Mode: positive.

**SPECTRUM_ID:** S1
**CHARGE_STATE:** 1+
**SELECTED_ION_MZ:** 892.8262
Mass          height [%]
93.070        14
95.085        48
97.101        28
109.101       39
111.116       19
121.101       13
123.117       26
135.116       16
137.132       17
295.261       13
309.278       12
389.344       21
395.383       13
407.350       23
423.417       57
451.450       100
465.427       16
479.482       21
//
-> Fragments with one fitting formula: 137.132 C10H17+, 135.116 C10H15+, 123.117 C9H15+, 121.101 C9H13+, 111.116 C8H15+, 109.101 C8H13+, 97.101 C7H13+, 95.085 C7H11+, 93.070 C7H9+. tR 4097 s.

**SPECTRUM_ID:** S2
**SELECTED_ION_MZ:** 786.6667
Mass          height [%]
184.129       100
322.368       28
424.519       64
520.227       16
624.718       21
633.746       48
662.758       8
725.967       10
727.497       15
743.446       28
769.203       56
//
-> Ion formula probably C46H90NO8+. What was isolated is the M+2 isotope of that ion. tR 3670 s.

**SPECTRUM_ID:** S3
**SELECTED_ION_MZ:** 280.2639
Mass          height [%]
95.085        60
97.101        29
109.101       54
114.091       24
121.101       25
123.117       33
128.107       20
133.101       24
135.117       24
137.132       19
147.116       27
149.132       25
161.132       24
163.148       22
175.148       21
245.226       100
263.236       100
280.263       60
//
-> C18H34NO+; most likely C18H33NO as [M+H]+. No structure assigned. Confidence 0.87. tR 3094 s.
Fragment ions: 95.085 = C7H11+; 97.101 = C7H13+; 109.101 = C8H13+; 114.091 = C6H12NO+; 121.101 = C9H13+; 123.117 = C9H15+; 128.107 = C7H14NO+; 133.101 = C10H13+; 135.117 = C10H15+; 137.132 = C10H17+; 147.116 = C11H15+; 149.132 = C11H17+; 163.148 = C12H19+; 245.226 = C18H29+; 263.236 = C18H31O+; 280.263 = precursor

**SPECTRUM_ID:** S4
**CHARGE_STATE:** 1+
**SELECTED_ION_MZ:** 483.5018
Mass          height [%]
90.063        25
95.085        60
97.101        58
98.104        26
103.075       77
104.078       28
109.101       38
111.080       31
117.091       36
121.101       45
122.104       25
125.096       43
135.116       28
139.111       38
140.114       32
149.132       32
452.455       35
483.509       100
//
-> Fragments with one fitting formula: 149.132 C11H17+, 139.111 C9H15O+, 135.116 C10H15+, 121.101 C9H13+, 117.091 C6H13O2+, 111.080 C7H11O+, 109.101 C8H13+, 103.075 C5H11O2+, 97.101 C7H13+, 95.085 C7H11+. tR 4061 s.

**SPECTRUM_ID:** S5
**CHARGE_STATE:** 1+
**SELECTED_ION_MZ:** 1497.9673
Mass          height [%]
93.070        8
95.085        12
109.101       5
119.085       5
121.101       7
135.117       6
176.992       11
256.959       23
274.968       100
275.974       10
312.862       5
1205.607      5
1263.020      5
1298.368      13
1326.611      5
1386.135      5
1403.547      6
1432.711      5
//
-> Fragments with one fitting formula: 135.117 C10H15+, 121.101 C9H13+, 119.085 C9H11+, 109.101 C8H13+, 95.085 C7H11+, 93.070 C7H9+. tR 3888 s.

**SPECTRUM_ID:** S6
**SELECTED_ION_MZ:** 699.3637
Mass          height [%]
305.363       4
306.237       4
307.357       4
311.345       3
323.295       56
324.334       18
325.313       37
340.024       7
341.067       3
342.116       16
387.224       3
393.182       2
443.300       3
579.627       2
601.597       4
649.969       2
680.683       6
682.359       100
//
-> No confident match or formula. tR 3540 s.

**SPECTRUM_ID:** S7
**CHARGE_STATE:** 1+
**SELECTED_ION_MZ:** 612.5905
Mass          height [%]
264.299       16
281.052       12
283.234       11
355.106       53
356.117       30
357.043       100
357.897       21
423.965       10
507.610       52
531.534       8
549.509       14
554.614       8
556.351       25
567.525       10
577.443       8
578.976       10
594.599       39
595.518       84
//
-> Ion formula probably C38H78NO4+. Much of the strong signal is not assigned to this ion. tR 3993 s.

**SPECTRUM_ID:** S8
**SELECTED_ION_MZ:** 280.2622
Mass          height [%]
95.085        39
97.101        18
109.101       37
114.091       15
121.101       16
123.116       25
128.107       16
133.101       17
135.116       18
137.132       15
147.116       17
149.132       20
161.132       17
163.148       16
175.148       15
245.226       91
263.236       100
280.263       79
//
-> C18H34NO+; most likely C18H33NO as [M+H]+. No structure assigned. Confidence 0.87. tR 3784 s.
Fragment ions: 95.085 = C7H11+; 97.101 = C7H13+; 109.101 = C8H13+; 114.091 = C6H12NO+; 121.101 = C9H13+; 123.116 = C9H15+; 128.107 = C7H14NO+; 133.101 = C10H13+; 135.116 = C10H15+; 137.132 = C10H17+; 147.116 = C11H15+; 149.132 = C11H17+; 163.148 = C12H19+; 245.226 = C18H29+; 263.236 = C18H31O+; 280.263 = precursor

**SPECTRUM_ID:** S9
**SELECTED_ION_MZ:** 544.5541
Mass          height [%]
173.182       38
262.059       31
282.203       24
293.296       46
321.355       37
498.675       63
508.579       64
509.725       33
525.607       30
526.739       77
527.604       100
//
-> Likely inorganic or metal-containing ion. Confidence 0.65. tR 3962 s.

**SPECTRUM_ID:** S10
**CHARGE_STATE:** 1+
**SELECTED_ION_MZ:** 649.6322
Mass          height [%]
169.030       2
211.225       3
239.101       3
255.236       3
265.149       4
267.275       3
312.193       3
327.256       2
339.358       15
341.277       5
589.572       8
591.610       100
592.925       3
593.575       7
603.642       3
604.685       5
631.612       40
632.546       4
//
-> Likely inorganic or metal-containing ion. Confidence 0.65. tR 3649 s.

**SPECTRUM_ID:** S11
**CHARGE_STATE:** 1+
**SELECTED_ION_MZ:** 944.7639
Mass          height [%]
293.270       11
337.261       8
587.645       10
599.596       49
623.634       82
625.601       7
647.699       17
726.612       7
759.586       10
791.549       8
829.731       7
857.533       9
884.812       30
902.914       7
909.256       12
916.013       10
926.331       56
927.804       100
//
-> Ion formula probably C61H102NO6+. tR 4140 s.

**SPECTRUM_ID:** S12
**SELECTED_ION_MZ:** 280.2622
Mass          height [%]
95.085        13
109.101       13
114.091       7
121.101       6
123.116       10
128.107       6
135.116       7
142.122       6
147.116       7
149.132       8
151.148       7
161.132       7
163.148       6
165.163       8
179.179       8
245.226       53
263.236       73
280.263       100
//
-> C18H34NO+; most likely C18H33NO as [M+H]+. No structure assigned. Confidence 0.88. tR 3404 s.
Fragment ions: 95.085 = C7H11+; 109.101 = C8H13+; 114.091 = C6H12NO+; 121.101 = C9H13+; 123.116 = C9H15+; 128.107 = C7H14NO+; 135.116 = C10H15+; 142.122 = C8H16NO+; 147.116 = C11H15+; 149.132 = C11H17+; 151.148 = C11H19+; 163.148 = C12H19+; 165.163 = C12H21+; 179.179 = C13H23+; 245.226 = C18H29+; 263.236 = C18H31O+; 280.263 = precursor

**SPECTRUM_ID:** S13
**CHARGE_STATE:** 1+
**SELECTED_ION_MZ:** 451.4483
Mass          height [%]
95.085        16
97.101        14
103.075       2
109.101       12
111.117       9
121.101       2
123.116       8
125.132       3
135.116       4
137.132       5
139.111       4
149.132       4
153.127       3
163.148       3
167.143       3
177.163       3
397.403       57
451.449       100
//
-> Ranked ion formulas (unconfirmed): C30H59O2+ (score 0.90, explains 100%). Under C30H59O2+: fragment formulas: 397.403 C26H53O2+, 177.163 C13H21+, 167.143 C11H19O+, 163.148 C12H19+, 153.127 C10H17O+, 149.132 C11H17+, 139.111 C9H15O+, 137.132 C10H17+, 135.116 C10H15+, 125.132 C9H17+, 123.116 C9H15+, 121.101 C9H13+, 111.117 C8H15+, 109.101 C8H13+, 103.075 C5H11O2+, 97.101 C7H13+, 95.085 C7H11+. tR 4020 s.

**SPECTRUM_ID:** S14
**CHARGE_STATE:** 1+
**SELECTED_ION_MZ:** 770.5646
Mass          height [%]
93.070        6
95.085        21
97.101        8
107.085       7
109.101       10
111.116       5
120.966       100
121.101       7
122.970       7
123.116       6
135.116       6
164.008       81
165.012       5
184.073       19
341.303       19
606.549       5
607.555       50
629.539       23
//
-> Ion formula C43H81NO8P+; adduct and structure open. tR 3499 s.

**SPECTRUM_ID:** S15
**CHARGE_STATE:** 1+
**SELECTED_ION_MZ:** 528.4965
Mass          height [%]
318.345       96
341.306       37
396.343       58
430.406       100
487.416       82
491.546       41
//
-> Ion formula probably C32H66NO4+. tR 3740 s.

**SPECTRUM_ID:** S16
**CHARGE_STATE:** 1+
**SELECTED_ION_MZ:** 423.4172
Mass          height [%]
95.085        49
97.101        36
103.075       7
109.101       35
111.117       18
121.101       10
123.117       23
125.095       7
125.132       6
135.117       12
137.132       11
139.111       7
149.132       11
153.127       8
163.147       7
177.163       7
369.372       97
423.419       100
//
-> Ranked ion formulas (unconfirmed): C28H55O2+ (score 0.89, explains 100%). If right, neutral C28H54O2, [M+H]+. Under C28H55O2+: peaks explained: 369.372 C24H49O2+, 177.163 C13H21+, 163.147 C12H19+, 153.127 C10H17O+, 149.132 C11H17+, 139.111 C9H15O+, 137.132 C10H17+, 135.117 C10H15+, 125.132 C9H17+, 125.095 C8H13O+, 123.117 C9H15+, 121.101 C9H13+, 111.117 C8H15+, 109.101 C8H13+, 103.075 C5H11O2+, 97.101 C7H13+, 95.085 C7H11+. tR 4228 s.

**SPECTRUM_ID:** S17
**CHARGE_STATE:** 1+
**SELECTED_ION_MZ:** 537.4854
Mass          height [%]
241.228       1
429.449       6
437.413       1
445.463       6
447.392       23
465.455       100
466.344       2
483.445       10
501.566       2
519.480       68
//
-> Ion formula C34H65O4+; adduct and structure open. A better scan would help confirm this. Much of the strong signal is not assigned to this ion. tR 3901 s.

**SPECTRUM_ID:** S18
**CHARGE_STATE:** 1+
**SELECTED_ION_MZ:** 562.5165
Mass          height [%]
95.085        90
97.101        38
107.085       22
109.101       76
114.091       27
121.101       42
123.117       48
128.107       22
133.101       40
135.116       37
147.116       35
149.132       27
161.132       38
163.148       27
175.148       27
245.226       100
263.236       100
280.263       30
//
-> Ion formula probably C36H68NO3+. A better scan would help confirm this. Confidence 0.70. tR 2970 s.
Fragment ions: 95.085 = C7H11+; 97.101 = C7H13+; 107.085 = C8H11+; 109.101 = C8H13+; 114.091 = C6H12NO+; 121.101 = C9H13+; 123.117 = C9H15+; 128.107 = C7H14NO+; 133.101 = C10H13+; 135.116 = C10H15+; 147.116 = C11H15+; 149.132 = C11H17+; 161.132 = C12H17+; 163.148 = C12H19+; 175.148 = C13H19+; 245.226 = C18H29+; 263.236 = C18H31O+; 280.263 = C18H34NO+

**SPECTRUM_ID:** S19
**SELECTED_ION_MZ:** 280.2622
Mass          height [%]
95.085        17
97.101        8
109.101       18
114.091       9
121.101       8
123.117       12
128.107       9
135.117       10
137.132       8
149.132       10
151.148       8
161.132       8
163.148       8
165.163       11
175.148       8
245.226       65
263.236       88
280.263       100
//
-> Tentatively the lipid FA 18:2 amide (C18H33NO, [M+H]+). Confidence 0.67. tR 4191 s.
Fragment ions: 95.085 = C7H11+; 97.101 = C7H13+; 109.101 = C8H13+; 114.091 = C6H12NO+; 121.101 = C9H13+; 123.117 = C9H15+; 128.107 = C7H14NO+; 135.117 = C10H15+; 137.132 = C10H17+; 149.132 = C11H17+; 151.148 = C11H19+; 163.148 = C12H19+; 165.163 = C12H21+; 245.226 = C18H29+; 263.236 = C18H31O+; 280.263 = precursor

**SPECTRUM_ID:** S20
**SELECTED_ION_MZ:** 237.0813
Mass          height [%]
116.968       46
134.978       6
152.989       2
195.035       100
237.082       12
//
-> Reads as calcium adduct ion (CaC8H21O3S+). Confidence 0.93. tR 3859 s.

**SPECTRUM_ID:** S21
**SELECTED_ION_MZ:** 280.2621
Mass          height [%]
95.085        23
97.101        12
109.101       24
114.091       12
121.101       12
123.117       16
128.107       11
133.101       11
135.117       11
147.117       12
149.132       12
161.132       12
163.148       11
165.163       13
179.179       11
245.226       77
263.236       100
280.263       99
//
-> Tentatively the lipid FA 18:2 amide (C18H33NO, [M+H]+). Confidence 0.68. tR 4034 s.
Fragment ions: 95.085 = C7H11+; 97.101 = C7H13+; 109.101 = C8H13+; 114.091 = C6H12NO+; 121.101 = C9H13+; 123.117 = C9H15+; 128.107 = C7H14NO+; 133.101 = C10H13+; 135.117 = C10H15+; 147.117 = C11H15+; 149.132 = C11H17+; 163.148 = C12H19+; 165.163 = C12H21+; 179.179 = C13H23+; 245.226 = C18H29+; 263.236 = C18H31O+; 280.263 = precursor

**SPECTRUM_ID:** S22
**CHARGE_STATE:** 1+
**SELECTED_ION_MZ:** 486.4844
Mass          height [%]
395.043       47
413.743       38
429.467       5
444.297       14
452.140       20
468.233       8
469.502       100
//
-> Ion formula probably C30H64NO3+. A better scan would help confirm this. Much of the strong signal is not assigned to this ion. tR 3670 s.

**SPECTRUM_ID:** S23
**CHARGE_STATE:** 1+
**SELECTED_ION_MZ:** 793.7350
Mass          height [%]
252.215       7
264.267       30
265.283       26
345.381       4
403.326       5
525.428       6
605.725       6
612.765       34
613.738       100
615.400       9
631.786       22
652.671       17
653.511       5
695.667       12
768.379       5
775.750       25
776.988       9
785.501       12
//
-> Ion formula probably C49H97N2O5+. tR 4092 s.

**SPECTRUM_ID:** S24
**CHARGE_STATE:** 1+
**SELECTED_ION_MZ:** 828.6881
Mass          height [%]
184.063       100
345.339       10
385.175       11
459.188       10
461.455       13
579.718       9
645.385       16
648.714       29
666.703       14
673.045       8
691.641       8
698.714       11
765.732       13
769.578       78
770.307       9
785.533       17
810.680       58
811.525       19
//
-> Ion formula probably C48H94NO9+. tR 3761 s.

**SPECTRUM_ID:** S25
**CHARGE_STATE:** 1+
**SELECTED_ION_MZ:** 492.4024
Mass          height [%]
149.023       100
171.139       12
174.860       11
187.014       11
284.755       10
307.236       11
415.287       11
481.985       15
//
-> Ion formula probably C30H54NO4+. Confidence 0.74. tR 3149 s.
Fragment ions: 149.023 = C8H5O3+

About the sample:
Organism: Mus musculus
Mass spectrometer: LTQ Orbitrap Velos
Preparation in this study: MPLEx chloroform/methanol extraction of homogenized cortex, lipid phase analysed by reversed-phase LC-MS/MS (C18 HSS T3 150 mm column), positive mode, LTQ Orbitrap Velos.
Sample metadata: material: brain cortex; strain: C57BL/6J; method: LC-MS/MS lipidomics, positive mode, C18 150 mm; treatment: wild-type West Nile virus; extract: MPLEx chloroform/methanol, lipid phase; time: 6 days
Data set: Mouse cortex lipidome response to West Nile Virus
Keywords: omics, lipidomics, WNV
MassIVE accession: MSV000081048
